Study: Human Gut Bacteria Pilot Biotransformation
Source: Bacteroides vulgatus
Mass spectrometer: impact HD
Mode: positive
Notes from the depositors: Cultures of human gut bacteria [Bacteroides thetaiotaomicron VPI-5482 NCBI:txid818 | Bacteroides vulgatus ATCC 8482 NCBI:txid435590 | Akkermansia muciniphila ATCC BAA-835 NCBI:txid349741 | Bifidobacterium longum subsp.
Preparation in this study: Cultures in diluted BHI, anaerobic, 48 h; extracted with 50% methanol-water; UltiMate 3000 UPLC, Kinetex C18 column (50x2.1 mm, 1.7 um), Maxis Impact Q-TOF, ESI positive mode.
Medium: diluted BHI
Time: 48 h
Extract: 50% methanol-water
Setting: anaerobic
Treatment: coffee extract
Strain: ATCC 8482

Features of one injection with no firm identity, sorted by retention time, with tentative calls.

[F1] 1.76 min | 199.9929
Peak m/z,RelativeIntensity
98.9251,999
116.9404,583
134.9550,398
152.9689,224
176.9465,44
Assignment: Likely inorganic or metal-containing ion.

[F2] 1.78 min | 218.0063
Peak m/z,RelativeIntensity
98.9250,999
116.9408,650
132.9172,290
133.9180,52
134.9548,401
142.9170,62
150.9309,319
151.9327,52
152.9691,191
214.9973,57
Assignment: Likely inorganic or metal-containing ion. This scan alone may not settle the call.

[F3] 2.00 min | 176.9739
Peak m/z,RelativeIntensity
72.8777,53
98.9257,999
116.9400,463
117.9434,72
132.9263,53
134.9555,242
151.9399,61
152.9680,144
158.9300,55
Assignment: Likely inorganic or metal-containing ion.

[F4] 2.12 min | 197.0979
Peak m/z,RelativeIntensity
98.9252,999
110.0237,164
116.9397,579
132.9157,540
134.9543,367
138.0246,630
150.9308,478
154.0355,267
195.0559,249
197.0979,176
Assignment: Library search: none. No confident formula. Neutral losses: C3H9N to 138.0246.

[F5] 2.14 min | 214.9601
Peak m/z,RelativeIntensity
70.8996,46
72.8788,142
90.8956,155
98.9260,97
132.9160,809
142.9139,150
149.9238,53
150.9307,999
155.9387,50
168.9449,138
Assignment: Likely inorganic or metal-containing ion.

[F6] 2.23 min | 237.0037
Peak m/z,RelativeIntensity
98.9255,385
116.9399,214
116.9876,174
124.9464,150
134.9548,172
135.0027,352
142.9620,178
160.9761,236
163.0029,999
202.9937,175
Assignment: Likely inorganic or metal-containing ion.

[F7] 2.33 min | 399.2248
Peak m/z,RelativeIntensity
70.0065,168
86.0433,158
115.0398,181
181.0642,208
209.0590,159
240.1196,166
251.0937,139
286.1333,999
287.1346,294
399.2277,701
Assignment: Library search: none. No confident formula.

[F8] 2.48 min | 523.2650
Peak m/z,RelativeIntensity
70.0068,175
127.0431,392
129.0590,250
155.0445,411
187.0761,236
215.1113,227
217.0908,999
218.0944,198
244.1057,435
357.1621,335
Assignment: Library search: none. No confident formula.
